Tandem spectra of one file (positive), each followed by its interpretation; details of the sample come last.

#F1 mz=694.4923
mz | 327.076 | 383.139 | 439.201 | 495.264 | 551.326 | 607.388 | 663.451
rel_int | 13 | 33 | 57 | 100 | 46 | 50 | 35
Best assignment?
Losses from the precursor: CH5N to 663.451. Ranked ion formulas (unconfirmed): C43H69NO4P+ (score 0.19, explains 100%). Observed at 654 s.

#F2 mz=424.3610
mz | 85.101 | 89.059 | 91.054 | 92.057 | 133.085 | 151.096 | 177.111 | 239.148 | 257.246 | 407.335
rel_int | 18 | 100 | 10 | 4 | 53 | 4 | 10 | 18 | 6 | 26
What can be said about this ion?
Likely Laureth-5, CCCCCCCCCCCCOCCOCCOCCOCCOCCO or a close isomer (C22H46O6, [M+NH4]+). Estimated probability 0.82. Observed at 653 s.
Peak assignments: 85.101 = C6H13+ | 91.054 = C7H7+ | 239.148 = C10H23O6+ (C12H27N lost) | 407.335 = C22H47O6+ (NH3 lost)
Ranked candidates for C22H46O6 [M+NH4]+: 82% Laureth-5, CCCCCCCCCCCCOCCOCCOCCOCCOCCO | 18% other

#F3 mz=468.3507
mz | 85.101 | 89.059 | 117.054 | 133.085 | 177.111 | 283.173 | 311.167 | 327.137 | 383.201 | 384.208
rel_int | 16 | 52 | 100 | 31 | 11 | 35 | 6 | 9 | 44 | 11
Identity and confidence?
Tentatively CCCCCCCCCCOCCOCCOCCOCCOCCOCC(=O)OC or a related isomer (C23H46O8, [M+NH4]+). Likely class: Carboxylic acids and derivatives. Estimated probability 0.69. Observed at 634 s.
Peak assignments: 85.101 = C6H13+ | 89.059 = C4H9O2+ | 117.054 = C5H9O3+ | 133.085 = C6H13O3+ | 177.111 = C8H17O4+ | 283.173 = C12H27O7+ (C11H23NO lost)
Ranked candidates for C23H46O8 [M+NH4]+: 69% CCCCCCCCCCOCCOCCOCCOCCOCCOCC(=O)OC | 31% other

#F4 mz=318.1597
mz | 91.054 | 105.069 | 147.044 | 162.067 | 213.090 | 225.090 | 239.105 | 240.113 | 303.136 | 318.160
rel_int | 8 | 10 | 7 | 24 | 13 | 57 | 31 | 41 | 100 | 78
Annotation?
Losses from the precursor: C6H6 to 240.113. Ranked ion formulas (unconfirmed): C17H21FN3O2+ (score 0.84, explains 100%). The first would be C17H20FN3O2 as [M+H]+. Under C17H21FN3O2+: assigned ions: 240.113 C11H15FN3O2+, 239.105 C16H15O2+, 225.090 C15H13O2+, 213.090 C14H13O2+, 162.067 C5H9FN3O2+, 147.044 C9H7O2+, 105.069 C8H9+, 91.054 C7H7+. Observed at 637 s.

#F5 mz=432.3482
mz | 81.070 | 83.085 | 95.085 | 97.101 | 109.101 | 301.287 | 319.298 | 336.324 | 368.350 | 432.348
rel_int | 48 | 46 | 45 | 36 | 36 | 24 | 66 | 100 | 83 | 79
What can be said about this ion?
Best ion formula, uncertain: C24H50NO3S+. Estimated probability 0.76. Observed at 633 s.
Peak assignments: 81.070 = C6H9+ | 83.085 = C6H11+ | 95.085 = C7H11+ | 97.101 = C7H13+ | 109.101 = C8H13+ | 301.287 = C22H37+ (C2H13NO3S lost) | 319.298 = C22H39O+ (C2H11NO2S lost) | 336.324 = C22H42NO+ (C2H8O2S lost) | 368.350 = C23H46NO2+ (CH4OS lost) | 432.348 = C24H50NO3S+ (precursor)

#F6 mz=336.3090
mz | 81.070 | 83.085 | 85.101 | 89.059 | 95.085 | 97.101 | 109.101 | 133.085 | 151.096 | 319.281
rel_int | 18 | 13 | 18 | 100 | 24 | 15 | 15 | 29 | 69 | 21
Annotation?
Likely Triethylene Glycol Monododecyl Ether, CCCCCCCCCCCCOCCOCCOCCO or a close isomer (C18H38O4, [M+NH4]+). Estimated probability 0.78. Observed at 654 s.
Peak assignments: 81.070 = C6H9+ | 83.085 = C6H11+ | 85.101 = C6H13+ | 95.085 = C7H11+ | 97.101 = C7H13+ | 109.101 = C8H13+ | 151.096 = C6H15O4+ (C12H27N lost)
Ranked candidates for C18H38O4 [M+NH4]+: 78% Triethylene Glycol Monododecyl Ether, CCCCCCCCCCCCOCCOCCOCCO | 3% 2-[2-[2-(3-methylundecoxy)ethoxy]ethoxy]ethanol, CCCCCCCCC(C)CCOCCOCCOCCO | 19% other

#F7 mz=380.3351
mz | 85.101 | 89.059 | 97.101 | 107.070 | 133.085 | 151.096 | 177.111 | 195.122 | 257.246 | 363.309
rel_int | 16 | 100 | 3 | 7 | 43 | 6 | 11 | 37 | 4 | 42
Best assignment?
Likely 3,6,9,12-Tetraoxatetracosan-1-ol, CCCCCCCCCCCCOCCOCCOCCOCCO or a close isomer (C20H42O5, [M+NH4]+). Estimated probability 0.83. Observed at 654 s.
Peak assignments: 85.101 = C6H13+ | 107.070 = C4H11O3+ | 151.096 = C6H15O4+ | 195.122 = C8H19O5+ (C12H27N lost) | 363.309 = C20H43O5+ (NH3 lost)
Ranked candidates for C20H42O5 [M+NH4]+: 83% 3,6,9,12-Tetraoxatetracosan-1-ol, CCCCCCCCCCCCOCCOCCOCCOCCO | 6% 2-[2-[2-[2-(3-methylundecoxy)ethoxy]ethoxy]ethoxy]ethanol, CCCCCCCCC(C)CCOCCOCCOCCOCCO | 11% other

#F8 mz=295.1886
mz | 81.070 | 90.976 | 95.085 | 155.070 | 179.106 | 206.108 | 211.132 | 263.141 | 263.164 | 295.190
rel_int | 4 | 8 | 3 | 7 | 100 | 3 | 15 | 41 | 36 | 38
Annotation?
Ion C17H27O4+, likely [M+H]+ of C17H26O4; structure open. Estimated probability 0.89. Observed at 644 s.
Peak assignments: 155.070 = C8H11O3+ (C9H16O lost) | 179.106 = C11H15O2+ (C6H12O2 lost) | 211.132 = C12H19O3+ (C5H8O lost) | 263.164 = C16H23O3+ (CH4O lost) | 295.190 = C17H27O4+ (precursor)

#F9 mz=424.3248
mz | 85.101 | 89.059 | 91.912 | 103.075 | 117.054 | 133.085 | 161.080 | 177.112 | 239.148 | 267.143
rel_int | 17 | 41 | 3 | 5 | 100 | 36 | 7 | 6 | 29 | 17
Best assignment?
Likely CCCCCCCCCCOCCOCCOCCOCCOCC(=O)OC or a close isomer (C21H42O7, [M+NH4]+). Likely class: Carboxylic acids and derivatives. Estimated probability 0.72. Observed at 635 s.
Peak assignments: 85.101 = C6H13+ | 89.059 = C4H9O2+ | 103.075 = C5H11O2+ | 117.054 = C5H9O3+ | 133.085 = C6H13O3+ | 161.080 = C7H13O4+ | 177.112 = C8H17O4+ | 239.148 = C10H23O6+ (C11H23NO lost) | 267.143 = C11H23O7+ (C10H23N lost)
Ranked candidates for C21H42O7 [M+NH4]+: 72% CCCCCCCCCCOCCOCCOCCOCCOCC(=O)OC | 28% other

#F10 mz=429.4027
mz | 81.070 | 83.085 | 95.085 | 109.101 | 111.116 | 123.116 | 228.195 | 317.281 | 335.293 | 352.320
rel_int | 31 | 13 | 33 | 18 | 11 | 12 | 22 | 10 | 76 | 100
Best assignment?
Low-mass fragments fit 123.116 C9H15+, 111.116 C8H15+, 109.101 C8H13+, 95.085 C7H11+, 83.085 C6H11+, 81.070 C6H9+. Ranked ion formulas (unconfirmed): C25H53N2O3+ (score 0.32, explains 76%). Observed at 656 s.

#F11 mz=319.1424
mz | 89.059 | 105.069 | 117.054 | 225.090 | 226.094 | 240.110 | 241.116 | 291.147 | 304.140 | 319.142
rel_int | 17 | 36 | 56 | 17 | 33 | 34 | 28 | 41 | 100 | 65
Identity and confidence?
Best ion formula, uncertain: C20H19N2O2+. A better scan would help confirm this. Observed at 639 s.

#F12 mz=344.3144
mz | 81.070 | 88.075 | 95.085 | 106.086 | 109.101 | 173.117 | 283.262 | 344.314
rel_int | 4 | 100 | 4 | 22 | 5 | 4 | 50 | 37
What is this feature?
Tentatively N,N-bis(2-hydroxyethyl)hexadecanamide, CCCCCCCCCCCCCCCC(=O)N(CCO)CCO or a related isomer (C20H41NO3, [M+H]+). Likely class: Fatty Acyls. Estimated probability 0.64. Observed at 634 s.
Peak assignments: 81.070 = C6H9+ | 88.075 = C4H10NO+ | 106.086 = C4H12NO2+ | 109.101 = C8H13+ | 283.262 = C18H35O2+ (C2H7NO lost) | 344.314 = C20H42NO3+ (precursor)
Ranked candidates for C20H41NO3 [M+H]+: 64% N,N-bis(2-hydroxyethyl)hexadecanamide, CCCCCCCCCCCCCCCC(=O)N(CCO)CCO | 4% 2-(2-hydroxyethylamino)ethyl hexadecanoate, CCCCCCCCCCCCCCCC(=O)OCCNCCO (in silico) | 32% other

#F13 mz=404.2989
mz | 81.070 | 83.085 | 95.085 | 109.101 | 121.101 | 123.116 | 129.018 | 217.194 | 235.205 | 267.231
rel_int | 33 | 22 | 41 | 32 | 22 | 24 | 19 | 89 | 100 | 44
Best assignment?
Ion C21H42NO6+, likely [M+NH4]+ of C21H38O6; structure open. Estimated probability 1.00. Observed at 649 s.
Peak assignments: 81.070 = C6H9+ | 83.085 = C6H11+ | 95.085 = C7H11+ | 109.101 = C8H13+ | 121.101 = C9H13+ | 123.116 = C9H15+ | 129.018 = C5H5O4+ | 217.194 = C16H25+ (C5H17NO6 lost) | 267.231 = C17H31O2+ (C4H11NO4 lost)

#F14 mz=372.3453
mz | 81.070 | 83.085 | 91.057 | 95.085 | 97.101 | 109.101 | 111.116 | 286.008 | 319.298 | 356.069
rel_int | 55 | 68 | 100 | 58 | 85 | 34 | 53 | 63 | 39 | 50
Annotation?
Ion formula C22H46NO3+; adduct and structure open. Estimated probability 0.99. Observed at 629 s.
Peak assignments: 81.070 = C6H9+ | 83.085 = C6H11+ | 95.085 = C7H11+ | 97.101 = C7H13+ | 109.101 = C8H13+ | 111.116 = C8H15+ | 319.298 = C22H39O+ (2 H2O + NH3 lost)

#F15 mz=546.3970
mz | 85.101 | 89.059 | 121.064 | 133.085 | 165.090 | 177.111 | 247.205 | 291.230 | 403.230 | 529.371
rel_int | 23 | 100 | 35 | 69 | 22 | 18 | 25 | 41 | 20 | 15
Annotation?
Tentatively CCCCCCCCCc1ccc(OCCOCCOCCOCCOCCOCCOCCO)cc1 or a related isomer (C29H52O8, [M+NH4]+). Likely class: Benzene and substituted derivatives. Estimated probability 0.52. Observed at 640 s.
Peak assignments: 85.101 = C6H13+ | 121.064 = C8H9O+ | 165.090 = C10H13O2+ | 247.205 = C17H27O+ | 291.230 = C19H31O2+ | 403.230 = C20H35O8+ (C9H21N lost) | 529.371 = C29H53O8+ (NH3 lost)
Ranked candidates for C29H52O8 [M+NH4]+: 22% CCCCCCCCCc1ccc(OCCOCCOCCOCCOCCOCCOCCO)cc1 | 18% CCCCCCC(C)(C)c1ccc(OCCOCCOCCOCCOCCOCCOCCO)cc1 | 60% other

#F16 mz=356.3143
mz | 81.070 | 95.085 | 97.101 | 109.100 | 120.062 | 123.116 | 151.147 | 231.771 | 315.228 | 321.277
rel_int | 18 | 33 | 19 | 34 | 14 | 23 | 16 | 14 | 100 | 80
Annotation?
Best ion formula, uncertain: C21H42NO3+. Estimated probability 0.89. Observed at 644 s.
Peak assignments: 81.070 = C6H9+ | 95.085 = C7H11+ | 97.101 = C7H13+ | 109.100 = C8H13+ | 123.116 = C9H15+ | 151.147 = C11H19+ | 321.277 = C21H37O2+ (H2O + NH3 lost)
Ranked candidates for C21H38O3 [M+NH4]+: 12% CC(CCOC=O)CCC1C(C)(O)CCC2C(C)(C)CCCC21C | 7% COC(=O)CC(C)CCC1C(C)(O)CCC2C(C)(C)CCCC21C | 81% other

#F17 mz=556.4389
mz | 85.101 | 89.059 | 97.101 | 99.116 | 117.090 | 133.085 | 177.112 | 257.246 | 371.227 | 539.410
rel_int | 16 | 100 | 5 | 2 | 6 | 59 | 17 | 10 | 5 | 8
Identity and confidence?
Tentatively Octaethylene glycol monododecyl ether, CCCCCCCCCCCCOCCOCCOCCOCCOCCOCCOCCOCCO or a related isomer (C28H58O9, [M+NH4]+). Likely class: Organooxygen compounds. Estimated probability 0.58. Observed at 650 s.
Peak assignments: 85.101 = C6H13+ | 89.059 = C4H9O2+ | 97.101 = C7H13+ | 117.090 = C6H13O2+ | 133.085 = C6H13O3+ | 177.112 = C8H17O4+ | 257.246 = C16H33O2+ | 371.227 = C16H35O9+ (C12H27N lost)
Ranked candidates for C28H58O9 [M+NH4]+: 58% Octaethylene glycol monododecyl ether, CCCCCCCCCCCCOCCOCCOCCOCCOCCOCCOCCOCCO | 42% other

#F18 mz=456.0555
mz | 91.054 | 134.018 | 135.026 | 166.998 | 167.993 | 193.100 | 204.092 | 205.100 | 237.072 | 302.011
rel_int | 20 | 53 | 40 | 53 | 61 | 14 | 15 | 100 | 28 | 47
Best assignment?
Low-mass fragments fit 91.054 C7H7+. Often a marker: 91.054 (benzyl or tropylium); isomers are possible. Ranked ion formulas (unconfirmed): C22H18NO6S2+ (score 0.30, explains 97%). Observed at 649 s.

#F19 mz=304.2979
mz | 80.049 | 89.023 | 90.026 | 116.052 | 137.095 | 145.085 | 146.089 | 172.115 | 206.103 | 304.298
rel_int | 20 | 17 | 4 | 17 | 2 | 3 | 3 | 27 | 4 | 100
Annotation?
Best ion formula, uncertain: C21H38N+. A better scan would help confirm this. Observed at 647 s.

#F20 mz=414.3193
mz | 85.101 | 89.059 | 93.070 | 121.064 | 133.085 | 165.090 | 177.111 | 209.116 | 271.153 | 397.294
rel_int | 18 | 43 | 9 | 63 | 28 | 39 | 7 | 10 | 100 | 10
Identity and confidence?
Ion C23H44NO5+, likely [M+NH4]+ of C23H40O5; structure open. Estimated probability 1.00. Observed at 642 s.
Peak assignments: 85.101 = C6H13+ | 93.070 = C7H9+ | 121.064 = C8H9O+ | 165.090 = C10H13O2+ | 209.116 = C12H17O3+ | 271.153 = C14H23O5+ (C9H21N lost) | 397.294 = C23H41O5+ (NH3 lost)
Ranked candidates for C23H40O5 [M+NH4]+: 30% CCCCCCC(C)(C)c1ccc(OCCOCCOCCOCCO)cc1 | 70% other

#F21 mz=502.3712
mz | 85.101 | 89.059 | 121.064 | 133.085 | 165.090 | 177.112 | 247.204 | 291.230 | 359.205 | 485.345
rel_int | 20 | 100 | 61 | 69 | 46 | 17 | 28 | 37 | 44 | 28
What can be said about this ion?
Tentatively CCCCCCCCCc1ccc(OCCOCCOCCOCCOCCOCCO)cc1 or a related isomer (C27H48O7, [M+NH4]+). Likely class: Benzene and substituted derivatives. Estimated probability 0.51. Observed at 641 s.
Peak assignments: 85.101 = C6H13+ | 121.064 = C8H9O+ | 165.090 = C10H13O2+ | 247.204 = C17H27O+ | 359.205 = C18H31O7+ (C9H21N lost) | 485.345 = C27H49O7+ (NH3 lost)
Ranked candidates for C27H48O7 [M+NH4]+: 21% CCCCCCC(C)(C)c1ccc(OCCOCCOCCOCCOCCOCCO)cc1 | 14% CCCCCCCCCc1ccc(OCCOCCOCCOCCOCCOCCO)cc1 | 65% other

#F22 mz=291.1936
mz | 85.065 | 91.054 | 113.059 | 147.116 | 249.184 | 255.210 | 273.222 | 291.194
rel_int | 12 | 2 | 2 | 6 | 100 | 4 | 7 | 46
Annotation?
Best ion formula, uncertain: C18H27O3+. Estimated probability 0.80. Observed at 645 s.
Peak assignments: 85.065 = C5H9O+ | 147.116 = C11H15+ (C7H12O3 lost) | 249.184 = C16H25O2+ (C2H2O lost) | 291.194 = C18H27O3+ (precursor)
Ranked candidates for C18H26O3 [M+H]+: 11% 1-[2,3-dimethyl-4-[1-(oxiran-2-yl)hexoxy]phenyl]ethanone, CCCCCC(Oc1ccc(C(C)=O)c(C)c1C)C1CO1 | 4% COc1cc(C)c(OC(C)=O)c2c1C(C)CCC2C(C)C | 85% other

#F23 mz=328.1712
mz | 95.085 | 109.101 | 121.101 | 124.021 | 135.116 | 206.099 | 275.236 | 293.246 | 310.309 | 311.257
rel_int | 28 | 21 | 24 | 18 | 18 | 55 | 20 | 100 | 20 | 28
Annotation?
Low-mass fragments fit 135.116 C10H15+, 121.101 C9H13+, 109.101 C8H13+, 95.085 C7H11+. Observed at 643 s.

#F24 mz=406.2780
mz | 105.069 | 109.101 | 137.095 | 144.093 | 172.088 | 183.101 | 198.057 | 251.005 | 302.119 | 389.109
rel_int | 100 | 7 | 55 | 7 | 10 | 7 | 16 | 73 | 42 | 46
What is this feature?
Ion formula C20H40NO7+; adduct and structure open. A better scan would help confirm this. Observed at 632 s.

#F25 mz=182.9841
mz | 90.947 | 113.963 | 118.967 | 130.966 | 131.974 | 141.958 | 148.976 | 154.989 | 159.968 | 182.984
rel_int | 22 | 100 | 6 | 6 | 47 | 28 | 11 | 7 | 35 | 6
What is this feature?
Probably not a sample metabolite as such: iron adduct ion, FeC5H7N2O2+. Estimated probability 0.91. Observed at 645 s.

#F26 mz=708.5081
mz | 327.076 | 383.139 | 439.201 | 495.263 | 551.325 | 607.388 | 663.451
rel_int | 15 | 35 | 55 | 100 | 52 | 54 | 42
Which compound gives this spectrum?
Losses from the precursor: C2H7N to 663.451. Ranked ion formulas (unconfirmed): C44H71NO4P+ (score 0.18, explains 100%). Observed at 631 s.

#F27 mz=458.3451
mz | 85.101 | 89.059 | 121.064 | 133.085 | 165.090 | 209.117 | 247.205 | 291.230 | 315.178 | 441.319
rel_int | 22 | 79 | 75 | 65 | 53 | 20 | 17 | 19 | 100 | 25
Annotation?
Tentatively CCCCCCCCCc1ccc(OCCOCCOCCOCCOCCO)cc1 or a related isomer (C25H44O6, [M+NH4]+). Likely class: Benzene and substituted derivatives. Estimated probability 0.51. Observed at 641 s.
Peak assignments: 85.101 = C6H13+ | 121.064 = C8H9O+ | 165.090 = C10H13O2+ | 209.117 = C12H17O3+ | 247.205 = C17H27O+ | 315.178 = C16H27O6+ (C9H21N lost) | 441.319 = C25H45O6+ (NH3 lost)
Ranked candidates for C25H44O6 [M+NH4]+: 28% CCCCCCC(C)(C)c1ccc(OCCOCCOCCOCCOCCO)cc1 | 14% CCCCCCCCCc1ccc(OCCOCCOCCOCCOCCO)cc1 | 58% other

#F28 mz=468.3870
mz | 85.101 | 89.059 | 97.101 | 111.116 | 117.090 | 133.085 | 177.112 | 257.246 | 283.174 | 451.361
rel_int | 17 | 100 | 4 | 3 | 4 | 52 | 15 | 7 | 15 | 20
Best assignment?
Ion C24H54NO7+, likely [M+NH4]+ of C24H50O7; structure open. Likely class: Organooxygen compounds. Estimated probability 0.82. Observed at 652 s.
Peak assignments: 85.101 = C6H13+ | 117.090 = C6H13O2+ | 257.246 = C16H33O2+ | 283.174 = C12H27O7+ (C12H27N lost) | 451.361 = C24H51O7+ (NH3 lost)
Ranked candidates for C24H50O7 [M+NH4]+: 38% Hexaethylene glycol monododecyl ether, CCCCCCCCCCCCOCCOCCOCCOCCOCCOCCO | 5% CCCCCCCCCCC(C)OCCOCCOCCOCCOCCOCCO (in silico) | 57% other

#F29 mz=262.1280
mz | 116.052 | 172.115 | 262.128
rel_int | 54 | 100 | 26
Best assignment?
Best ion formula, uncertain: C12H24NOS2+. Estimated probability 0.68. Observed at 624 s.
Peak assignments: 116.052 = C5H10NS+ (C7H14OS lost) | 172.115 = C9H18NS+ (C3H6OS lost) | 262.128 = C12H24NOS2+ (precursor)
Ranked candidates for C12H23NOS2 [M+H]+: 14% CCCCN(CCCC)C(=S)SCC(C)=O (in silico) | 86% other

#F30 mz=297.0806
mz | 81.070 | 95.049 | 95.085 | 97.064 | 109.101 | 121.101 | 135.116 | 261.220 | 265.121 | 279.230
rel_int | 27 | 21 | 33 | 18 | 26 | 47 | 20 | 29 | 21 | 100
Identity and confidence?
Low-mass fragments fit 135.116 C10H15+, 109.101 C8H13+, 97.064 C6H9O+, 95.085 C7H11+, 95.049 C6H7O+, 81.070 C6H9+. Observed at 630 s.

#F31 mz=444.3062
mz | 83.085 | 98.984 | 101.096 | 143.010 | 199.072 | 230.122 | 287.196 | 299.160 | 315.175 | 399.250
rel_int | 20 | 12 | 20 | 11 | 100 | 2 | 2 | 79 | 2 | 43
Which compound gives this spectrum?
Ion C20H47NO7P+, likely [M+NH4]+ of C20H43O7P; structure open. Estimated probability 0.84. Observed at 626 s.
Peak assignments: 83.085 = C6H11+ | 98.984 = H4O4P+ | 101.096 = C6H13O+ | 143.010 = C2H8O5P+ | 199.072 = C6H16O5P+ | 299.160 = C12H28O6P+ (C8H19NO lost) | 399.250 = C18H40O7P+ (C2H7N lost)
Ranked candidates for C20H43O7P [M+NH4]+: 10% CCCCCCOCCOP(=O)(OCCOCCCC)OCCOCCCC (in silico) | 90% other

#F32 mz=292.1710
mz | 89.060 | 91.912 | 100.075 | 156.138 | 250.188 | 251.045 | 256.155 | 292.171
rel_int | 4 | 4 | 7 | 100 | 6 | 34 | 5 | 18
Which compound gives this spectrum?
Low-mass fragments fit 156.138 C9H18NO+, 100.075 C5H10NO+. Observed at 657 s.

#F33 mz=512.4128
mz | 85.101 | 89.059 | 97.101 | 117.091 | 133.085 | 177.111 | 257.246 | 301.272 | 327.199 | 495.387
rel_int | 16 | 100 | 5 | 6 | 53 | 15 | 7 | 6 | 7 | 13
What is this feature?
Likely Dodecylheptaglycol, CCCCCCCCCCCCOCCOCCOCCOCCOCCOCCOCCO or a close isomer (C26H54O8, [M+NH4]+). Likely class: Organooxygen compounds. Estimated probability 0.70. Observed at 651 s.
Peak assignments: 85.101 = C6H13+ | 89.059 = C4H9O2+ | 97.101 = C7H13+ | 117.091 = C6H13O2+ | 133.085 = C6H13O3+ | 177.111 = C8H17O4+ | 257.246 = C16H33O2+ | 327.199 = C14H31O8+ (C12H27N lost) | 495.387 = C26H55O8+ (NH3 lost)
Ranked candidates for C26H54O8 [M+NH4]+: 70% Dodecylheptaglycol, CCCCCCCCCCCCOCCOCCOCCOCCOCCOCCOCCO | 30% other

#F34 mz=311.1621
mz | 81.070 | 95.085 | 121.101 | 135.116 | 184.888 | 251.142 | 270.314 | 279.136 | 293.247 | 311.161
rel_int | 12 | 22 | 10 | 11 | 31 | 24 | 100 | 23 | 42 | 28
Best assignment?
Ion formula C20H23O3+; adduct and structure open. A better scan would help confirm this. Much of the strong signal is not assigned to this ion. Observed at 635 s.

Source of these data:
Source given for the study: environmental samples
Instrument: Q Exactive
Preparation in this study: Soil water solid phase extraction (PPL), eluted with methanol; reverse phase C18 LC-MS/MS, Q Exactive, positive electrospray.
Setting: Amazon rain-forest soil
Material: soil dissolved organic matter
Method: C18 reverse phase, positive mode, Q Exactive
Extract: solid phase extraction (PPL), methanol
Dataset: Soil DOM
Accession: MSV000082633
